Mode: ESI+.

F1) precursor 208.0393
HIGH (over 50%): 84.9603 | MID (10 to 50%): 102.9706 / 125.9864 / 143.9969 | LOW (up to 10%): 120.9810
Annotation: Probably not a sample metabolite as such: calcium adduct ion, CaC7H10N3O2+. Estimated probability 0.80. Observed at 37.9 min.

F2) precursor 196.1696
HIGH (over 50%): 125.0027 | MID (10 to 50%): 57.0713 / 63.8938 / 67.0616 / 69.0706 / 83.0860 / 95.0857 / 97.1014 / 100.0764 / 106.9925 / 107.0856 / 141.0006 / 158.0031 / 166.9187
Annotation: Tentative composition C12H22NO+. Some main peaks are unassigned, so the spectrum may be mixed. Observed at 37.9 min.

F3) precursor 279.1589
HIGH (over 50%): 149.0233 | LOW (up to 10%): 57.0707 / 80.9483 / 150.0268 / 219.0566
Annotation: [M+H]+ of C16H22O4; a weak lead is Dibutyl phthalate, CCCCOC(=O)c1ccccc1C(=O)OCCCC or something close to it. Class: Benzene and substituted derivatives. A better scan would help confirm this. Estimated probability 0.52. Observed at 37.8 min.
Structure candidates for C16H22O4 [M+H]+, most likely first: Dibutyl phthalate, CCCCOC(=O)c1ccccc1C(=O)OCCCC 52%; Diisobutyl phthalate, CC(C)COC(=O)c1ccccc1C(=O)OCC(C)C 9%; something else 39%
Annotated peaks: 57.0707 = C4H9+; 149.0233 = C8H5O3+

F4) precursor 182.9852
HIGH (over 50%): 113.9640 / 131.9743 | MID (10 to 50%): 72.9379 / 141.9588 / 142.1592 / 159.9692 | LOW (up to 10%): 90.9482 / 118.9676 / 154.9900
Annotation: Reads as inorganic or metal-containing ion. Estimated probability 0.80. Observed at 37.8 min.

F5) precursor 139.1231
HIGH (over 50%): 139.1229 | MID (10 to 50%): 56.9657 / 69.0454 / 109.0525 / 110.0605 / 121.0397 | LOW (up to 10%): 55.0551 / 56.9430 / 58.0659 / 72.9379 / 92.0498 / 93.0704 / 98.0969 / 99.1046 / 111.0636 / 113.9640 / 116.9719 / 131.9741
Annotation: Tentative composition C8H15N2+. The call may need more than this one scan. Observed at 37.9 min.

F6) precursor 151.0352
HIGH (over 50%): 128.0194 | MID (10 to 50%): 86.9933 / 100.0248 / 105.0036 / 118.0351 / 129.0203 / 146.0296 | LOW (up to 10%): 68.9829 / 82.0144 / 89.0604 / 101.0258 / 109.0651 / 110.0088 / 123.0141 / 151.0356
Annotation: Probably not a sample metabolite as such: magnesium adduct ion, MgC5H7N2O2+. Estimated probability 0.79. Observed at 37.7 min.

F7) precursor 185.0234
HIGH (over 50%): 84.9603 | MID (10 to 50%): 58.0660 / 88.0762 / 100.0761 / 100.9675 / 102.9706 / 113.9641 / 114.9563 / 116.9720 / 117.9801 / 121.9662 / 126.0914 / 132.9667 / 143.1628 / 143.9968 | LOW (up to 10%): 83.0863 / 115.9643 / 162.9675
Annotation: No formula scored well. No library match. Observed at 37.8 min.

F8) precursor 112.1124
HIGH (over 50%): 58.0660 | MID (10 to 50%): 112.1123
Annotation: Tentative composition C7H14N+. The call may need more than this one scan. Estimated probability 0.67. Observed at 37.6 min.
Structure candidates for C7H14N [M]+, most likely first: 1,1-dimethyl-3,6-dihydro-2H-pyridin-1-ium, C[N+]1(C)CC=CCC1 26%; something else 74%
Annotated peaks: 58.0660 = C3H8N+; 112.1123 = C7H14N+ (precursor)

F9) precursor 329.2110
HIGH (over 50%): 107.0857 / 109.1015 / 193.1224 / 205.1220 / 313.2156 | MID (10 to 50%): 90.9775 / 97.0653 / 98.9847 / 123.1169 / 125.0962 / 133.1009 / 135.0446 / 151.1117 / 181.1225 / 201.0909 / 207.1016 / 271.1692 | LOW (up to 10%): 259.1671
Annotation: Ion C21H29O3+, likely [M+H]+ of C21H28O3; structure open. Estimated probability 0.75. Observed at 37.9 min.
Annotated peaks: 97.0653 = C6H9O+; 107.0857 = C8H11+; 109.1015 = C8H13+; 123.1169 = C9H15+; 125.0962 = C8H13O+; 133.1009 = C10H13+; 135.0446 = C8H7O2+; 151.1117 = C10H15O+; 181.1225 = C11H17O2+; 193.1224 = C12H17O2+; 201.0909 = C13H13O2+; 205.1220 = C13H17O2+; 207.1016 = C12H15O3+; 271.1692 = C18H23O2+

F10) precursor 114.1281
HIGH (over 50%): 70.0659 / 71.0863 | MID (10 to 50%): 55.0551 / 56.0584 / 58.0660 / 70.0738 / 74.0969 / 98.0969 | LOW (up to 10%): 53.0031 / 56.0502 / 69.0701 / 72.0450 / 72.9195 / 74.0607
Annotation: Tentative composition C7H16N+. Estimated probability 0.67. Observed at 37.8 min.
Annotated peaks: 55.0551 = C4H7+; 56.0502 = C3H6N+; 58.0660 = C3H8N+; 69.0701 = C5H9+; 70.0659 = C4H8N+; 71.0863 = C5H11+; 74.0969 = C4H12N+; 98.0969 = C6H12N+

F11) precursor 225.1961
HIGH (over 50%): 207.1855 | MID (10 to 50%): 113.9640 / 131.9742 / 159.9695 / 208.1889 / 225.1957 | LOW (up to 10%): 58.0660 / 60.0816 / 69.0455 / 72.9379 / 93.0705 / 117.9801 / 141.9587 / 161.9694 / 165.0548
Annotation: Ion C13H25N2O+, likely [M+H]+ of C13H24N2O; structure open. A better scan would help confirm this. Estimated probability 0.77. Observed at 37.9 min.
Structure candidates for C13H24N2O [M+H]+, most likely first: 1-(1H-imidazol-2-yl)decan-1-ol, CCCCCCCCCC(O)c1ncc[nH]1 22%; 1-(1H-imidazol-2-yl)decan-2-ol, CCCCCCCCC(O)Cc1ncc[nH]1 8%; something else 70%
Annotated peaks: 58.0660 = C3H8N+; 60.0816 = C3H10N+; 69.0455 = C3H5N2+; 93.0705 = C7H9+; 207.1855 = C13H23N2+; 225.1957 = C13H25N2O+ (precursor)

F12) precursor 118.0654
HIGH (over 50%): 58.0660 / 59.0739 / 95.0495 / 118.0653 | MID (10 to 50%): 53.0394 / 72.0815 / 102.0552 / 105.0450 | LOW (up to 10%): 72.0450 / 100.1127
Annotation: No formula scored well. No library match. Observed at 37.9 min.

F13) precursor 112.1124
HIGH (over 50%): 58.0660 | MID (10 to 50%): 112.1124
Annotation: Tentative composition C7H14N+. The call may need more than this one scan. Estimated probability 0.67. Observed at 37.8 min.
Structure candidates for C7H14N [M]+, most likely first: 1,1-dimethyl-3,6-dihydro-2H-pyridin-1-ium, C[N+]1(C)CC=CCC1 26%; something else 74%
Annotated peaks: 58.0660 = C3H8N+; 112.1124 = C7H14N+ (precursor)

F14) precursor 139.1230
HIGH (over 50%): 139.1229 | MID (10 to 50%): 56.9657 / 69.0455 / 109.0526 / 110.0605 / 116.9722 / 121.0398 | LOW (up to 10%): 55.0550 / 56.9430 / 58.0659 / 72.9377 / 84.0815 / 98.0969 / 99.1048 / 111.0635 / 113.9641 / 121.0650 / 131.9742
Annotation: Tentative composition C8H15N2+. The call may need more than this one scan. Observed at 37.7 min.

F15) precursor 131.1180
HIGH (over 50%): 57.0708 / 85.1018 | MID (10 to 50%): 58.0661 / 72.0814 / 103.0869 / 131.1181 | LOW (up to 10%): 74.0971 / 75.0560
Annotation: Ion C6H15N2O+, likely [M+H]+ of C6H14N2O; structure open. Estimated probability 0.93. Observed at 37.9 min.
Structure candidates for C6H14N2O [M+H]+, most likely first: N-butyl-N-ethylnitrous amide, CCCCN(CC)N=O 31%; something else 69%
Annotated peaks: 57.0708 = C4H9+; 58.0661 = C3H8N+; 72.0814 = C4H10N+; 74.0971 = C4H12N+; 75.0560 = C2H7N2O+; 103.0869 = C4H11N2O+; 131.1181 = C6H15N2O+ (precursor)

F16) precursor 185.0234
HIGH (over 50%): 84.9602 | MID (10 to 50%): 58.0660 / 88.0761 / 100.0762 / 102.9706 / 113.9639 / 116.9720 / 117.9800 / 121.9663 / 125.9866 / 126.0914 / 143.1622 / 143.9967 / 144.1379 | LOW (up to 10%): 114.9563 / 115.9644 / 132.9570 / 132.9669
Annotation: No formula scored well. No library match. Observed at 37.9 min.

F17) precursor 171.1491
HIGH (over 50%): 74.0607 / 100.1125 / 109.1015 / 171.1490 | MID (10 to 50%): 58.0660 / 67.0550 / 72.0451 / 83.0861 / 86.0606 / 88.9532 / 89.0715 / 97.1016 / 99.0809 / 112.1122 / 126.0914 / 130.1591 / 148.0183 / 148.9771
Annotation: Ion C9H19N2O+, likely [M+H]+ of C9H18N2O; structure open. Estimated probability 0.85. Observed at 37.8 min.
Annotated peaks: 58.0660 = C3H8N+; 67.0550 = C5H7+; 72.0451 = C3H6NO+; 74.0607 = C3H8NO+; 83.0861 = C6H11+; 86.0606 = C4H8NO+; 89.0715 = C3H9N2O+; 97.1016 = C7H13+; 99.0809 = C6H11O+; 100.1125 = C6H14N+; 109.1015 = C8H13+; 112.1122 = C7H14N+; 126.0914 = C7H12NO+; 171.1490 = C9H19N2O+ (precursor)

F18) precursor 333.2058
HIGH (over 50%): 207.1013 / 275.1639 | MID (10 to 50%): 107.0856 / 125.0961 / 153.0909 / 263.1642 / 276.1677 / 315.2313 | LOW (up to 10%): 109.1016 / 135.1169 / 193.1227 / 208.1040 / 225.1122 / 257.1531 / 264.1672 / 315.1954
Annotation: [M+H]+ of C20H28O4; a weak lead is Cannabichromanon, CCCCCc1cc(O)c2c(c1)OC(C)(C)C(CCC(C)=O)C2=O or something close to it. Estimated probability 0.52. Observed at 37.8 min.
Structure candidates for C20H28O4 [M+H]+, most likely first: Cannabichromanon, CCCCCc1cc(O)c2c(c1)OC(C)(C)C(CCC(C)=O)C2=O 33%; something else 67%
Annotated peaks: 107.0856 = C8H11+; 109.1016 = C8H13+; 125.0961 = C8H13O+; 135.1169 = C10H15+; 153.0909 = C9H13O2+; 193.1227 = C12H17O2+; 207.1013 = C12H15O3+; 225.1122 = C12H17O4+; 257.1531 = C17H21O2+; 263.1642 = C16H23O3+; 275.1639 = C17H23O3+; 315.1954 = C20H27O3+

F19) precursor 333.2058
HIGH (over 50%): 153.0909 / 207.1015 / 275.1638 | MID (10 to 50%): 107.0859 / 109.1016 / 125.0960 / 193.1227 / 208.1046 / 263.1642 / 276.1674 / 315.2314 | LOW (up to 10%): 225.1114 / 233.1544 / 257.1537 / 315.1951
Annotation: [M+H]+ of C20H28O4; a weak lead is Cannabichromanon, CCCCCc1cc(O)c2c(c1)OC(C)(C)C(CCC(C)=O)C2=O or something close to it. Estimated probability 0.52. Observed at 37.9 min.
Structure candidates for C20H28O4 [M+H]+, most likely first: Cannabichromanon, CCCCCc1cc(O)c2c(c1)OC(C)(C)C(CCC(C)=O)C2=O 33%; something else 67%
Annotated peaks: 107.0859 = C8H11+; 109.1016 = C8H13+; 125.0960 = C8H13O+; 153.0909 = C9H13O2+; 193.1227 = C12H17O2+; 207.1015 = C12H15O3+; 225.1114 = C12H17O4+; 233.1544 = C15H21O2+; 257.1537 = C17H21O2+; 263.1642 = C16H23O3+; 275.1638 = C17H23O3+; 315.1951 = C20H27O3+

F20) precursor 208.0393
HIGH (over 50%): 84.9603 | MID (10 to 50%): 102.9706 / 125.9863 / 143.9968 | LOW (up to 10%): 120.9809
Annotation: Probably not a sample metabolite as such: calcium adduct ion, CaC7H10N3O2+. Estimated probability 0.80. Observed at 37.7 min.

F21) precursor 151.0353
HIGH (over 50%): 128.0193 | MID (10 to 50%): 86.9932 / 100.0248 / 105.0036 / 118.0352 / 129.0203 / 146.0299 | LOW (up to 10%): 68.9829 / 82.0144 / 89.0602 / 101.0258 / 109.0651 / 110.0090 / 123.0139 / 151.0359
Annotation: Probably not a sample metabolite as such: magnesium adduct ion, MgC5H7N2O2+. Estimated probability 0.79. Observed at 37.9 min.

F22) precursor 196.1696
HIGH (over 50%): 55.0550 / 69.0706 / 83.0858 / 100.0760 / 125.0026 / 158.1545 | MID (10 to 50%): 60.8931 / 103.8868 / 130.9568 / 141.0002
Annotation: Composition C12H22NO+; not identified further. Estimated probability 1.00. Observed at 37.7 min.
Annotated peaks: 55.0550 = C4H7+; 69.0706 = C5H9+; 83.0858 = C6H11+; 100.0760 = C5H10NO+; 158.1545 = C9H20NO+

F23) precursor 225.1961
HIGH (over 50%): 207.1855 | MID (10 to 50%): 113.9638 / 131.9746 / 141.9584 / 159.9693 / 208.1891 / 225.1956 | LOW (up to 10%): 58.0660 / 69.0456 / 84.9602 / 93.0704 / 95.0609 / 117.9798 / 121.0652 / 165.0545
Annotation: Ion C13H25N2O+, likely [M+H]+ of C13H24N2O; structure open. Estimated probability 0.83. Observed at 37.7 min.
Structure candidates for C13H24N2O [M+H]+, most likely first: 1-(1H-imidazol-2-yl)decan-1-ol, CCCCCCCCCC(O)c1ncc[nH]1 24%; 1-(1H-imidazol-2-yl)decan-2-ol, CCCCCCCCC(O)Cc1ncc[nH]1 10%; CCCCCCCCCC(O)c1cnc[nH]1 (in silico) 3%; something else 63%
Annotated peaks: 58.0660 = C3H8N+; 69.0456 = C3H5N2+; 93.0704 = C7H9+; 95.0609 = C5H7N2+; 121.0652 = C8H9O+; 207.1855 = C13H23N2+; 225.1956 = C13H25N2O+ (precursor)

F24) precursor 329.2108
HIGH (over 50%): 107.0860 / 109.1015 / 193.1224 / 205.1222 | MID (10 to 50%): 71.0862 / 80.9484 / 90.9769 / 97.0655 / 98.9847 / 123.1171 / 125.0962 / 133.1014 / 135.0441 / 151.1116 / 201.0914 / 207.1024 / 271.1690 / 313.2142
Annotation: Ion C21H29O3+, likely [M+H]+ of C21H28O3; structure open. Estimated probability 0.74. Observed at 37.7 min.
Annotated peaks: 71.0862 = C5H11+; 97.0655 = C6H9O+; 107.0860 = C8H11+; 109.1015 = C8H13+; 123.1171 = C9H15+; 125.0962 = C8H13O+; 133.1014 = C10H13+; 135.0441 = C8H7O2+; 151.1116 = C10H15O+; 193.1224 = C12H17O2+; 201.0914 = C13H13O2+; 205.1222 = C13H17O2+; 207.1024 = C12H15O3+; 271.1690 = C18H23O2+

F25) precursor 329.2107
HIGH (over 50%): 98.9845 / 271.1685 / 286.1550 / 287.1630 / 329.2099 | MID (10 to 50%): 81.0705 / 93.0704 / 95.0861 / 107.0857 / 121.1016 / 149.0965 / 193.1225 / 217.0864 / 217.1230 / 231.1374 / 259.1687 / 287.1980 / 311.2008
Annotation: Ion C21H29O3+, likely [M+H]+ of C21H28O3; structure open. Estimated probability 0.82. Observed at 37.9 min.
Structure candidates for C21H28O3 [M+H]+, most likely first: CCCCCc1cc(O)c2c(c1)OC(C)(C)C1=C2C(=O)C(C)CC1 8%; CCCCCc1cc(O)c2c(c1)OC(C)(C)C1=C2CC(C)CC1=O 8%; something else 84%
Annotated peaks: 81.0705 = C6H9+; 93.0704 = C7H9+; 95.0861 = C7H11+; 107.0857 = C8H11+; 121.1016 = C9H13+; 149.0965 = C10H13O+; 193.1225 = C12H17O2+; 217.0864 = C13H13O3+; 217.1230 = C14H17O2+; 231.1374 = C15H19O2+; 259.1687 = C17H23O2+; 271.1685 = C18H23O2+; 311.2008 = C21H27O2+; 329.2099 = C21H29O3+ (precursor)

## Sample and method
Organism listed for the study: Water
Preparation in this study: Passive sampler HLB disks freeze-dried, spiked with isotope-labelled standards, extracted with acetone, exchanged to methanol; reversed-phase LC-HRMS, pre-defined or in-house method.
This injection: method: in-house method, reversed-phase LC-HRMS; material: river water passive sampler extract
